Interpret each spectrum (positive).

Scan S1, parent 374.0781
165.0544 0.109
224.0415 0.484 "C13H8N2S+•"
225.0468 0.112
251.0638 0.049 "C15H11N2S+"
257.0200 0.236 "C13H9N2S2+"
258.0253 0.045
374.0775 1.000 "precursor"
Ion C21H16N3S2+, likely [M+H]+ of C21H15N3S2; structure open. (p = 0.78). Observed at 457 s.

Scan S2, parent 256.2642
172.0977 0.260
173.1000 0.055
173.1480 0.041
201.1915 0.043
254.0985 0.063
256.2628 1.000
Tentative composition C16H34NO+. Observed at 553 s.

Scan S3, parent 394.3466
134.0972 0.209 "C9H12N+"
135.0984 0.097
315.1659 0.021
322.2543 0.049 "C23H32N+ (loss of C5H12)"
323.2642 0.080
394.3470 1.000 "precursor"
Tentatively DODPA, CC(C)(C)CC(C)(C)c1ccc(Nc2ccc(C(C)(C)CC(C)(C)C)cc2)cc1 (C28H43N, [M+H]+). Class: Benzene and substituted derivatives. A better scan would help confirm this. (p = 0.67). Observed at 659 s.
Candidates for C28H43N [M+H]+, with the chance of each: DODPA, CC(C)(C)CC(C)(C)c1ccc(Nc2ccc(C(C)(C)CC(C)(C)C)cc2)cc1, p=0.67 | not listed, p=0.33

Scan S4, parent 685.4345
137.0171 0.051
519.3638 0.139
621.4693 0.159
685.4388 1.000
Tentative composition C42H63NaO4P+. Another ion of the same compound would help confirm this. Observed at 673 s.

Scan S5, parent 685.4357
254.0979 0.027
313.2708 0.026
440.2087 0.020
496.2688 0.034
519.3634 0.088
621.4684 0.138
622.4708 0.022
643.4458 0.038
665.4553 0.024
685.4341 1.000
Tentative composition C42H63NaO4P+. Another ion of the same compound would help confirm this. Observed at 674 s.

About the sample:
Species: Cyanobacteria
Instrument: maXis
Dataset: Cyanobacteria Plate 32 33 34
MassIVE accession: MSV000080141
